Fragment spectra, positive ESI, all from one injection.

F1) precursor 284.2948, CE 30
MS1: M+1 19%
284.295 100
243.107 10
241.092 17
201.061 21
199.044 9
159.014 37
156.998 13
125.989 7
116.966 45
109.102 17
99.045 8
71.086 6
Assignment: Formula: undetermined. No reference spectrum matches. Elutes at 59.5 min.

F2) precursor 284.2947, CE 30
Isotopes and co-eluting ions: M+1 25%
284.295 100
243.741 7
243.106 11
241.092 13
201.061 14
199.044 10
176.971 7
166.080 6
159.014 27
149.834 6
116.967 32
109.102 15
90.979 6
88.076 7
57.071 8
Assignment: Formula: undetermined. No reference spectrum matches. Elutes at 58.0 min.

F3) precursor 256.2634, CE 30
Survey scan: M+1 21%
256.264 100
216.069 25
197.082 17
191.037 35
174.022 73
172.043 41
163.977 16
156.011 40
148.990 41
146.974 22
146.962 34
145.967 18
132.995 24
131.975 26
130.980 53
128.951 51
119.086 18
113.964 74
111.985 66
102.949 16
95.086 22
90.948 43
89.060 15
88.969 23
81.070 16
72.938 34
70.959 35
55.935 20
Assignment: Ion formula probably C16H34NO+. The call may need more than this one scan. Much of the strong signal is not assigned to this ion. Elutes at 57.2 min.

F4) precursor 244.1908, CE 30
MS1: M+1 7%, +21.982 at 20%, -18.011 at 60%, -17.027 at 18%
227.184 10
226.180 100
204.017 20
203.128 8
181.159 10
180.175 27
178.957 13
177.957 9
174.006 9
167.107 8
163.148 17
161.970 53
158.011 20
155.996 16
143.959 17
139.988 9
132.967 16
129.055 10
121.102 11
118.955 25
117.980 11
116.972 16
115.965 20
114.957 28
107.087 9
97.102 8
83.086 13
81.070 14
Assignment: C13H26NO3+; most likely C13H25NO3 as [M+H]+. No structure assigned. Much of the strong signal is not assigned to this ion. Elutes at 57.0 min.

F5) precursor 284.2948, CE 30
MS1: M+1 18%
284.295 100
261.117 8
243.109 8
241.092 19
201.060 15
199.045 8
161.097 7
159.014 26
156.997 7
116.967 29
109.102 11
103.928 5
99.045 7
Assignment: Formula: undetermined. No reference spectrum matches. Elutes at 58.9 min.

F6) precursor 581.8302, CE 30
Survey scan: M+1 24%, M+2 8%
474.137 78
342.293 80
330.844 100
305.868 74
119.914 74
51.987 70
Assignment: Likely inorganic or metal-containing ion. Elutes at 56.9 min.

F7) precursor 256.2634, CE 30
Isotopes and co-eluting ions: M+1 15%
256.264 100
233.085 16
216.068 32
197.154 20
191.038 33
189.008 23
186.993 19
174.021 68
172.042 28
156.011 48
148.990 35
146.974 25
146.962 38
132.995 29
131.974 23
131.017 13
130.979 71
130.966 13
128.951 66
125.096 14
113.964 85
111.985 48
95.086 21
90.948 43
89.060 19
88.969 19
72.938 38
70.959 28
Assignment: Ion formula probably C16H34NO+. The call may need more than this one scan. Much of the strong signal is not assigned to this ion. Elutes at 59.3 min.

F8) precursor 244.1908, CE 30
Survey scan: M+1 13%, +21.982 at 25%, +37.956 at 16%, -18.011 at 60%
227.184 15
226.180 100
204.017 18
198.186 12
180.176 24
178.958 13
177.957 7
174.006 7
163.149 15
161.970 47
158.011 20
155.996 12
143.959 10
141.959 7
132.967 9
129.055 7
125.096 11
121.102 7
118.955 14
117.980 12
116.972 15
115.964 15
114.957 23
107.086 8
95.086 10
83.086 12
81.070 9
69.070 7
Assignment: Composition C13H26NO3+; not identified further. Much of the strong signal is not assigned to this ion. Elutes at 56.2 min.

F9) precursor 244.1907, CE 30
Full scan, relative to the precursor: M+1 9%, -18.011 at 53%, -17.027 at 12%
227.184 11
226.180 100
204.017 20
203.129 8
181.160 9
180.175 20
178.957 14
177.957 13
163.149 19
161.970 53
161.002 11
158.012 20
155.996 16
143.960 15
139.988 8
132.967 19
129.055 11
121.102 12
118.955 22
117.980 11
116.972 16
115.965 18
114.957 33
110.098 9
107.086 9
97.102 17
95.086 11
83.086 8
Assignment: Composition C13H26NO3+; not identified further. Much of the strong signal is not assigned to this ion. Elutes at 58.6 min.

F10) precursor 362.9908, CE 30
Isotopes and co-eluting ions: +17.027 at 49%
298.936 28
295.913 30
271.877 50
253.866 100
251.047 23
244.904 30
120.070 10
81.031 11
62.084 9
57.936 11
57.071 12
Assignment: Likely inorganic or metal-containing ion. Elutes at 59.4 min.

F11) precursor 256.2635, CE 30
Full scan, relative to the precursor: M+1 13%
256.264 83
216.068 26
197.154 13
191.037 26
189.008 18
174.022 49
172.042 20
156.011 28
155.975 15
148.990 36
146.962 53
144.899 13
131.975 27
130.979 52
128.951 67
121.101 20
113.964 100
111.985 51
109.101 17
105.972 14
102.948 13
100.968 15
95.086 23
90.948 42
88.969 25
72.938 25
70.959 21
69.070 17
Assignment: Ion formula probably C16H34NO+. The call may need more than this one scan. Much of the strong signal is not assigned to this ion. Elutes at 58.9 min.

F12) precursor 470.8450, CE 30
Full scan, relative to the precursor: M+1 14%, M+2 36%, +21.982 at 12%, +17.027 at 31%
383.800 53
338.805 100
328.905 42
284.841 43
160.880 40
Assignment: Likely inorganic or metal-containing ion. Elutes at 58.2 min.

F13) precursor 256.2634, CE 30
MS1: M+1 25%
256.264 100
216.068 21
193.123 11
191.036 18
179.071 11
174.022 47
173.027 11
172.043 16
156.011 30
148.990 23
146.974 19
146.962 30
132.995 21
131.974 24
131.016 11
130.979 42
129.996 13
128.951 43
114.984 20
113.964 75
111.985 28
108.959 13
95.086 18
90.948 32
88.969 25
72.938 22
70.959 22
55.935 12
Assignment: Ion formula probably C16H34NO+. The call may need more than this one scan. Much of the strong signal is not assigned to this ion. Elutes at 56.9 min.

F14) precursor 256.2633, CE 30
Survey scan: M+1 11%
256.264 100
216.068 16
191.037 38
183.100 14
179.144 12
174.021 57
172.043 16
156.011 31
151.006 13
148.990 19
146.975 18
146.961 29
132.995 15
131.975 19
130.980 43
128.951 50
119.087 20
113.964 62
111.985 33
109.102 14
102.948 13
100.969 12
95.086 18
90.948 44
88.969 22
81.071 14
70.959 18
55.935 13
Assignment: Ion formula probably C16H34NO+. The call may need more than this one scan. Much of the strong signal is not assigned to this ion. Elutes at 55.5 min.

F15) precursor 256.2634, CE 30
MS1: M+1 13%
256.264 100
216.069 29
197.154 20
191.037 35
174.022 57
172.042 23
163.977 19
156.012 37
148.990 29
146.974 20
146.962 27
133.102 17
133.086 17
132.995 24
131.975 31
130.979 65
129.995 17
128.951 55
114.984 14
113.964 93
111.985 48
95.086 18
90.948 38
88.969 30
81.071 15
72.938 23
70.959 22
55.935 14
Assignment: Ion formula probably C16H34NO+. The call may need more than this one scan. Much of the strong signal is not assigned to this ion. Elutes at 55.9 min.

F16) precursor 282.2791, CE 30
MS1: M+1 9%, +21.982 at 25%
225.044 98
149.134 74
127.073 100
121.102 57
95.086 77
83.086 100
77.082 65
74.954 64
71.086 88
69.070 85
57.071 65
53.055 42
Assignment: Ion formula probably C18H36NO+. Elutes at 59.0 min.
Fragment ions: 57.071 C4H9+; 69.070 C5H9+; 71.086 C5H11+; 83.086 C6H11+; 95.086 C7H11+; 121.102 C9H13+; 149.134 C11H17+

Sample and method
Organism listed for the study: Reticulitermes speratus
Mass spectrometer: Q Exactive
Sample metadata: sex: male; organism: Reticulitermes speratus; isolate: PKMC_MT552; tissue: Primary king midgut content
Accession: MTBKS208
